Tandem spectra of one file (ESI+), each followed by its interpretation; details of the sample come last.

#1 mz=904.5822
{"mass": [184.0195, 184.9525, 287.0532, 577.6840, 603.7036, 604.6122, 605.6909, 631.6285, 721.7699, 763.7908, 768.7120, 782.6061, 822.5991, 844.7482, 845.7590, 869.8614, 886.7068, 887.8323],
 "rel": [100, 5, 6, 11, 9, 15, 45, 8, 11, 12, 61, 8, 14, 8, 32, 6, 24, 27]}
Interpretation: Best ion formula, uncertain: C47H87NO13P+. This scan alone may not settle the call. Some main peaks are unassigned, so the spectrum may be mixed. Observed at 59.8 min.

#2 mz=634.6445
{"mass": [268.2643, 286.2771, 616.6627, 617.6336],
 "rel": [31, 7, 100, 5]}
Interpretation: Best ion formula, uncertain: C42H84NO2+. Some main peaks are unassigned, so the spectrum may be mixed. Observed at 59.8 min.

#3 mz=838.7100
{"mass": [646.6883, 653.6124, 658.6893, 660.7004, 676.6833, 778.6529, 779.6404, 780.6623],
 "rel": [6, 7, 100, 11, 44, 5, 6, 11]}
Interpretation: Composition C50H96NO8+; not identified further. This scan alone may not settle the call. Observed at 59.9 min.

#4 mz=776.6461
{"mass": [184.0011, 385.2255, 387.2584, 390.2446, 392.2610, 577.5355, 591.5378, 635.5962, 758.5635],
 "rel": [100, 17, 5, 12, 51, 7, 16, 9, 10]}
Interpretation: Best ion formula, uncertain: C44H91NO7P+. This scan alone may not settle the call. Observed at 59.9 min.

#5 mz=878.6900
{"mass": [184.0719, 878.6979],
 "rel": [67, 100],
 "ion": ["C5H15NO4P+", "C52H97NO7P+ precursor"]}
Interpretation: C52H97NO7P+; most likely C52H96NO7P as [M+H]+. No structure assigned. Class: Glycerophospholipids. (p = 0.83). Observed at 59.9 min.

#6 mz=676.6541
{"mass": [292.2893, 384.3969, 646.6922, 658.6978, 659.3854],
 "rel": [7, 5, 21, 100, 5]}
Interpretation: Composition C44H86NO3+; not identified further. This scan alone may not settle the call. Some main peaks are unassigned, so the spectrum may be mixed. Observed at 60.1 min.

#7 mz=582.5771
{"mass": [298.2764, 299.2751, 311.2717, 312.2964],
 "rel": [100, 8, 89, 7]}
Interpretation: Best ion formula, uncertain: C37H76NO3+. This scan alone may not settle the call. Observed at 60.1 min.

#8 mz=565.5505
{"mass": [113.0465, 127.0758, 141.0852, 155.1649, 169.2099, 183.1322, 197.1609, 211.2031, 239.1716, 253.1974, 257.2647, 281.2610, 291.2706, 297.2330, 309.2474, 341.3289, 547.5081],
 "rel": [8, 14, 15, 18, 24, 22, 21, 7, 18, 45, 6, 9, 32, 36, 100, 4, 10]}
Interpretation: Composition C37H73O3+; not identified further. Another ion of the same compound would help confirm this. Some main peaks are unassigned, so the spectrum may be mixed. Observed at 60.1 min.

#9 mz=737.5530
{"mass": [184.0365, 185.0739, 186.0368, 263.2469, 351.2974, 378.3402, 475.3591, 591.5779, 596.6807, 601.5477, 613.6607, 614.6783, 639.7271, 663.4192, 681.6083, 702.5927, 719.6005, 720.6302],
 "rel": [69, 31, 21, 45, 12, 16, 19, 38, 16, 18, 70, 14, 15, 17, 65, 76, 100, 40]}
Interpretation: Best ion formula, uncertain: C42H78N2O6P+. This scan alone may not settle the call. Some main peaks are unassigned, so the spectrum may be mixed. Observed at 60.2 min.

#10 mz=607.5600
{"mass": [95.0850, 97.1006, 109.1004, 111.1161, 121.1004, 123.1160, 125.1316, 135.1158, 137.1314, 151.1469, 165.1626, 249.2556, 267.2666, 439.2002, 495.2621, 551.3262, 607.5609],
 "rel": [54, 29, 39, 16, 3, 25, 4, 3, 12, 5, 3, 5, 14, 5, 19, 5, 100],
 "ion": ["C7H11+", "C7H13+", "C8H13+", "C8H15+", "C9H13+", "C9H15+", "C9H17+", "C10H15+", "C10H17+", "C11H19+", "C12H21+", "C18H33+", "C18H35O+", "", "", "", "C39H75O4+ precursor"]}
Interpretation: Composition C39H75O4+; not identified further. (p = 1.00). Observed at 60.3 min.

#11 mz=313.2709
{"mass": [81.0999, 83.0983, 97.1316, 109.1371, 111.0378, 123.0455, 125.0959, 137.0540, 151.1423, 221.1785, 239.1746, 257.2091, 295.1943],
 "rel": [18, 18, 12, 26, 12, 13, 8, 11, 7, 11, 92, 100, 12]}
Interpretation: Best ion formula, uncertain: C19H37O3+. Some main peaks are unassigned, so the spectrum may be mixed. Observed at 60.3 min.

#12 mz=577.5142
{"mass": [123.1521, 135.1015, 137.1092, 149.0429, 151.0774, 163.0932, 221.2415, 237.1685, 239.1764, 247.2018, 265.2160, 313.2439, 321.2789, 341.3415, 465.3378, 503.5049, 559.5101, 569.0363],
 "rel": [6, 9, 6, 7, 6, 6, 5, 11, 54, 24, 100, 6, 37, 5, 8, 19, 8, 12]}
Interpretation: Best ion formula, uncertain: C37H69O4+. Observed at 60.3 min.

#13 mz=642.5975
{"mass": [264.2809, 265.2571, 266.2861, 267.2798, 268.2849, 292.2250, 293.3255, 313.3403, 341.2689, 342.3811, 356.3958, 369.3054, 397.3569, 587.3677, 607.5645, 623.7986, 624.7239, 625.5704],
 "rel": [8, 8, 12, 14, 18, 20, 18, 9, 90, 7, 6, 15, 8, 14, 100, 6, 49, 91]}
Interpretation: Composition C39H80NO5+; not identified further. Observed at 60.4 min.

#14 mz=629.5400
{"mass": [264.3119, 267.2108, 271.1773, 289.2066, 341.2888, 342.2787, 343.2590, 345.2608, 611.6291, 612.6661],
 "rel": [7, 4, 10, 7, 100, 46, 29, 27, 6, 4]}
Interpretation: Best ion formula, uncertain: C39H74NaO4+. Another ion of the same compound would help confirm this. Observed at 60.5 min.

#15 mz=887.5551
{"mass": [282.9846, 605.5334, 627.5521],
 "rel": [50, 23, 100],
 "ion": ["", "", "C38H75O6+"]}
Interpretation: Tentatively the lipid PI 38:4 (C47H83O13P, [M+H]+). This scan alone may not settle the call. (p = 0.66). Observed at 60.5 min.

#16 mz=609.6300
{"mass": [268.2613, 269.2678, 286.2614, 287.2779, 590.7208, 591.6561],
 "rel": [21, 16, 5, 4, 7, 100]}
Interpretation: Reads as inorganic or metal-containing ion. (p = 0.80). Observed at 60.5 min.

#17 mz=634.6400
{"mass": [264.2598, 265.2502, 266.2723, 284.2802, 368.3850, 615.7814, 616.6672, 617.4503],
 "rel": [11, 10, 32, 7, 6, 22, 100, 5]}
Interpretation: Reads as inorganic or metal-containing ion. This scan alone may not settle the call. (p = 0.74). Observed at 60.8 min.

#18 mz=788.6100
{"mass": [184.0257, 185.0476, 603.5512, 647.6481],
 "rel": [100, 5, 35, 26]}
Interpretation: Best ion formula, uncertain: C44H87NO8P+. This scan alone may not settle the call. Observed at 61.0 min.

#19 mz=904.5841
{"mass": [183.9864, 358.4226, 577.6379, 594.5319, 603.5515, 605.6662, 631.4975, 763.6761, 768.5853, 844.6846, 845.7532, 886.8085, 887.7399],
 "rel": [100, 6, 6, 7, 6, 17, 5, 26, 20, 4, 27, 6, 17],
 "ion": ["", "", "", "", "C36H75O6+", "", "", "", "C44H83NO7P+", "", "", "", ""]}
Interpretation: Best ion formula, uncertain: C47H87NO13P+. (p = 0.60). Observed at 61.1 min.

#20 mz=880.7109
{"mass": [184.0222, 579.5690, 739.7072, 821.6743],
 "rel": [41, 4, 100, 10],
 "ion": ["", "", "", "C50H94O6P+ (loss of C2H5NO)"]}
Interpretation: Probably PC O-44:4, C52H98NO7P, as [M+H]+. This scan alone may not settle the call. (p = 0.81). Observed at 61.1 min.

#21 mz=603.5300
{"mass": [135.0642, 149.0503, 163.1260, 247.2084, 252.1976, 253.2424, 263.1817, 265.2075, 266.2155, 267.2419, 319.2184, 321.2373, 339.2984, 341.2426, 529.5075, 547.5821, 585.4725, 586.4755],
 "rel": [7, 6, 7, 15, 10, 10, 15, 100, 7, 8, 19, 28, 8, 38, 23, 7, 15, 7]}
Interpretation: Composition C39H71O4+; not identified further. This scan alone may not settle the call. Observed at 61.2 min.

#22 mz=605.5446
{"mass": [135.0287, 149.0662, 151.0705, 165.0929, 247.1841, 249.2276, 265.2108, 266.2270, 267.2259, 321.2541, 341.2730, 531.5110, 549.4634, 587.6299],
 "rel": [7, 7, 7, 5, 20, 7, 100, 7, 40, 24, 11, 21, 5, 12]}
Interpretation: Composition C39H73O4+; not identified further. This scan alone may not settle the call. Observed at 61.3 min.

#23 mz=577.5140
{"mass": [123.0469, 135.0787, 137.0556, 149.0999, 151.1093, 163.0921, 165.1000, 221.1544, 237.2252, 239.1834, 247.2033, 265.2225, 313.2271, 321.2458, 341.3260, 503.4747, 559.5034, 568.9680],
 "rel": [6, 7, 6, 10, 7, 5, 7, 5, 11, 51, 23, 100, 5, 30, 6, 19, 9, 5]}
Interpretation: Composition C37H69O4+; not identified further. This scan alone may not settle the call. Observed at 61.4 min.

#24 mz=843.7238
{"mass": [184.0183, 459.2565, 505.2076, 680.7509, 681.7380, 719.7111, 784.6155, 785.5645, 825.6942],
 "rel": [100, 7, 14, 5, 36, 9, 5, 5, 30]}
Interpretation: Best ion formula, uncertain: C49H100N2O6P+. This scan alone may not settle the call. Observed at 61.4 min.

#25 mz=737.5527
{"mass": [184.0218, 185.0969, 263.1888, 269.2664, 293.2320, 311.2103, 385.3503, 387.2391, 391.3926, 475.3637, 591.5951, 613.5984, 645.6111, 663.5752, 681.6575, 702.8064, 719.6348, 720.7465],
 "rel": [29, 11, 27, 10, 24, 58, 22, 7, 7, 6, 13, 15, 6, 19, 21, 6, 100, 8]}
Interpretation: Best ion formula, uncertain: C42H78N2O6P+. This scan alone may not settle the call. Observed at 61.4 min.

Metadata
Species: Homo sapiens
Acquired on: LTQ Orbitrap Velos
Study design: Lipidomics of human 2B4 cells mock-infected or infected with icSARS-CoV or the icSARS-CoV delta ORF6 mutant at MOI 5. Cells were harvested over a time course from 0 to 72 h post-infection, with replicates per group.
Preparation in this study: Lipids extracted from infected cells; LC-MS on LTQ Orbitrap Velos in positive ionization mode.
Material: cells
Dose: MOI 5
Strain: 2B4
Treatment: icSARS-CoV infection
Time: 24 h post-infection
Method: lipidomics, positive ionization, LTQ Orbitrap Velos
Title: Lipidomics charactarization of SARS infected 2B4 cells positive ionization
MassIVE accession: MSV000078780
